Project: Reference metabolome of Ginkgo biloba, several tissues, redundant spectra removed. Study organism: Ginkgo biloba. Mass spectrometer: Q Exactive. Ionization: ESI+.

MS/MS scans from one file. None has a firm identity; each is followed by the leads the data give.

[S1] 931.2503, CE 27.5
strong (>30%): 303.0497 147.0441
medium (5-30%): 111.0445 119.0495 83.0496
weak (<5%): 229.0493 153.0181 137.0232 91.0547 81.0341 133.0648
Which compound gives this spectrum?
Best ion formula, uncertain: C43H47O23+.
Peak assignments: 83.0496 C5H7O+; 111.0445 C6H7O2+; 119.0495 C8H7O+; 137.0232 C7H5O3+; 147.0441 C9H7O2+; 153.0181 C7H5O4+; 229.0493 C13H9O4+; 303.0497 C15H11O7+

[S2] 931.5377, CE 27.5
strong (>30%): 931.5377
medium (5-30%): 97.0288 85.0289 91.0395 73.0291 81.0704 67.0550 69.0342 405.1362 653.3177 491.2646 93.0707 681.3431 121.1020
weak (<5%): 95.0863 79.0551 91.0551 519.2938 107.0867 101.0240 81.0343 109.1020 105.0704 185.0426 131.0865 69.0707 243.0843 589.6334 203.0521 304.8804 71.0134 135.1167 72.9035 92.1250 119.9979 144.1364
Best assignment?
Low-mass fragments fit 135.1167 C10H15+, 105.0704 C8H9+, 101.0240 C4H5O3+, 97.0288 C5H5O2+, 91.0395 C3H7O3+, 85.0289 C4H5O2+, 81.0704 C6H9+.

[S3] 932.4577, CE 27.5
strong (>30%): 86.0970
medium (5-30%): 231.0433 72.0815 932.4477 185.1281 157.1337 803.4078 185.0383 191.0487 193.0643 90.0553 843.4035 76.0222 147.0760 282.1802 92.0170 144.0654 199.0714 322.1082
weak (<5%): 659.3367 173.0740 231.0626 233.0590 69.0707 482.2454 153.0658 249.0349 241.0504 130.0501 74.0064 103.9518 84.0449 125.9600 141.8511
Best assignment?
Low-mass fragments fit 157.1337 C8H17N2O+, 144.0654 C6H10NO3+, 90.0553 C3H8NO2+, 86.0970 C5H12N+.

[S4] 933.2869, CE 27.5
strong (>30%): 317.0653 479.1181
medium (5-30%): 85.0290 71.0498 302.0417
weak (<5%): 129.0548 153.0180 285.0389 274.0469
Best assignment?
C40H53O25+; most likely C40H52O25 as [M+H]+. No structure assigned.
Peak assignments: 71.0498 C4H7O+; 85.0290 C4H5O2+; 129.0548 C6H9O3+; 153.0180 C7H5O4+; 302.0417 C15H10O7+•; 317.0653 C16H13O7+; 479.1181 C22H23O12+
Possible structures for C40H52O25 [M+H]+ (probability): 0.18 COc1cc(-c2oc3cc(OC4OC(CO)C(O)C(O)C4O)cc(O)c3c(=O)c2OC2OC(COC3OC(C)C(O)C(O)C3O)C(O)C(O)C2OC2OC(C)C(O)C(O)C2O)ccc1O; 0.82 none of these

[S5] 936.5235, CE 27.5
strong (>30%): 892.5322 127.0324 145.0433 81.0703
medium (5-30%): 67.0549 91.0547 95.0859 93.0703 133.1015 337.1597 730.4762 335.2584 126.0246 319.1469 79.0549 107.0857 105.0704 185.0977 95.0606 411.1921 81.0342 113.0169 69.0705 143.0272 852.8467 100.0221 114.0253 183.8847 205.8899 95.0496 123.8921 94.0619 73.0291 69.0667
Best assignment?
Low-mass fragments fit 133.1015 C10H13+, 107.0857 C8H11+, 105.0704 C8H9+, 95.0859 C7H11+, 95.0606 C5H7N2+, 95.0496 C6H7O+, 93.0703 C7H9+, 91.0547 C7H7+, 81.0703 C6H9+, 79.0549 C6H7+, 69.0705 C5H9+.

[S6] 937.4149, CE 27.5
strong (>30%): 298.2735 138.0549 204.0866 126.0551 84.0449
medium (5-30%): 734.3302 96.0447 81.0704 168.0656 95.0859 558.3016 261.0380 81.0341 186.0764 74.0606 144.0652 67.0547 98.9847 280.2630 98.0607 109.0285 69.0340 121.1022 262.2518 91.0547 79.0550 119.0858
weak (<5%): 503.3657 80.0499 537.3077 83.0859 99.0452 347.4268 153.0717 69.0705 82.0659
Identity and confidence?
Low-mass fragments fit 168.0656 C8H10NO3+, 144.0652 C6H10NO3+, 138.0549 C7H8NO2+, 126.0551 C6H8NO2+, 119.0858 C9H11+, 109.0285 C6H5O2+, 98.0607 C5H8NO+, 96.0447 C5H6NO+, 95.0859 C7H11+, 91.0547 C7H7+, 84.0449 C4H6NO+, 81.0704 C6H9+, 81.0341 C5H5O+, 74.0606 C3H8NO+, 69.0340 C4H5O+, 67.0547 C5H7+.

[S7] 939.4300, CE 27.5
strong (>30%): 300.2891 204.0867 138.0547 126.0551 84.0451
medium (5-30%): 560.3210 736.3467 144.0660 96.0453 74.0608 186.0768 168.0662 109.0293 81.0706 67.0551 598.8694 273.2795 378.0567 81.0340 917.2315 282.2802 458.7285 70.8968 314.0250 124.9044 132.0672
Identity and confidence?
Low-mass fragments fit 168.0662 C8H10NO3+, 144.0660 C6H10NO3+, 138.0547 C7H8NO2+, 126.0551 C6H8NO2+, 81.0340 C5H5O+.

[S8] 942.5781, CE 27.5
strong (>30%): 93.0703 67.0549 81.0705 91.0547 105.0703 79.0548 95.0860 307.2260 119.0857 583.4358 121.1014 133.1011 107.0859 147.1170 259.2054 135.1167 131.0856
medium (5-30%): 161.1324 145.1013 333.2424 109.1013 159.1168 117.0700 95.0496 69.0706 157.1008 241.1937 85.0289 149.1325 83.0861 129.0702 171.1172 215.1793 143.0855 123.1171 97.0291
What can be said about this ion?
Low-mass fragments fit 171.1172 C13H15+, 161.1324 C12H17+, 159.1168 C12H15+, 157.1008 C12H13+, 149.1325 C11H17+, 147.1170 C11H15+, 145.1013 C11H13+, 143.0855 C11H11+, 135.1167 C10H15+, 133.1011 C10H13+, 131.0856 C10H11+, 129.0702 C10H9+, 123.1171 C9H15+, 121.1014 C9H13+, 119.0857 C9H11+, 117.0700 C9H9+, 109.1013 C8H13+, 107.0859 C8H11+, 105.0703 C8H9+, 97.0291 C5H5O2+, 95.0860 C7H11+, 95.0496 C6H7O+, 93.0703 C7H9+, 91.0547 C7H7+, 85.0289 C4H5O2+, 83.0861 C6H11+, 81.0705 C6H9+, 79.0548 C6H7+.

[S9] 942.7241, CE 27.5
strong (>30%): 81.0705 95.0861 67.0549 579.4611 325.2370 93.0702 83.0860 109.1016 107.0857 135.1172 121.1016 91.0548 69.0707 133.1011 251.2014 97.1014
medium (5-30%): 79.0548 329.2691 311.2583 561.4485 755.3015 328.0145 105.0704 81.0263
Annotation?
Low-mass fragments fit 135.1172 C10H15+, 133.1011 C10H13+, 121.1016 C9H13+, 109.1016 C8H13+, 107.0857 C8H11+, 105.0704 C8H9+, 97.1014 C7H13+, 95.0861 C7H11+, 93.0702 C7H9+, 91.0548 C7H7+, 83.0860 C6H11+, 79.0548 C6H7+.

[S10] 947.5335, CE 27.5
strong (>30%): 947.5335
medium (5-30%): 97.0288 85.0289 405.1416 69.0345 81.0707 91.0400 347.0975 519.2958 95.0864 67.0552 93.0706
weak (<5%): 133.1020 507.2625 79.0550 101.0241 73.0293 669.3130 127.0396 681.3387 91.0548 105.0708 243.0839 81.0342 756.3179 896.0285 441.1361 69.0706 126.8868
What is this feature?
Low-mass fragments fit 127.0396 C6H7O3+, 97.0288 C5H5O2+, 91.0548 C7H7+, 85.0289 C4H5O2+.

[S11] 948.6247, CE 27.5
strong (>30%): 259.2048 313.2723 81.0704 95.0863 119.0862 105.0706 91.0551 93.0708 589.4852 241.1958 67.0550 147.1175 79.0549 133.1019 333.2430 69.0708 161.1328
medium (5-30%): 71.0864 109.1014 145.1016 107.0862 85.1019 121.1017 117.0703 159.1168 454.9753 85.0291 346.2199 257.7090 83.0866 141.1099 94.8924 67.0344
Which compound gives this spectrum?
Low-mass fragments fit 161.1328 C12H17+, 159.1168 C12H15+, 147.1175 C11H15+, 145.1016 C11H13+, 133.1019 C10H13+, 121.1017 C9H13+, 117.0703 C9H9+, 109.1014 C8H13+, 81.0704 C6H9+.

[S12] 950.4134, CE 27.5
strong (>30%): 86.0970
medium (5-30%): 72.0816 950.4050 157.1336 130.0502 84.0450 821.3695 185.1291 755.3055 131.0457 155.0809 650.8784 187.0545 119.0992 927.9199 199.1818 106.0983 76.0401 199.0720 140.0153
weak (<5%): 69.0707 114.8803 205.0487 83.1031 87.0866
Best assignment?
Low-mass fragments fit 157.1336 C8H17N2O+, 130.0502 C5H8NO3+, 86.0970 C5H12N+, 84.0450 C4H6NO+.

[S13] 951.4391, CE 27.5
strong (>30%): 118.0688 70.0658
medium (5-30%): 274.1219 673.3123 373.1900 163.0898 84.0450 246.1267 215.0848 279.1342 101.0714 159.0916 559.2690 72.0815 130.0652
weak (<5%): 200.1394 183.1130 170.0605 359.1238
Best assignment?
Low-mass fragments fit 159.0916 C10H11N2+, 130.0652 C9H8N+, 101.0714 C4H9N2O+, 84.0450 C4H6NO+.

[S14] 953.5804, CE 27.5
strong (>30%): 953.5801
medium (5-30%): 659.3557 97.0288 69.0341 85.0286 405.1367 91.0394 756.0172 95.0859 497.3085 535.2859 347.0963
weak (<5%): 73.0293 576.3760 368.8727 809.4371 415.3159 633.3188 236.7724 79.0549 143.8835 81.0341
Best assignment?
Low-mass fragments fit 97.0288 C5H5O2+, 95.0859 C7H11+, 91.0394 C3H7O3+, 85.0286 C4H5O2+, 81.0341 C5H5O+, 79.0549 C6H7+.

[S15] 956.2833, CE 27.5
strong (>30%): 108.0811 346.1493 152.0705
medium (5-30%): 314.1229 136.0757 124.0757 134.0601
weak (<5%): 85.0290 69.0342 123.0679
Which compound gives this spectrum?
Low-mass fragments fit 152.0705 C8H10NO2+, 136.0757 C8H10NO+, 124.0757 C7H10NO+, 108.0811 C7H10N+.
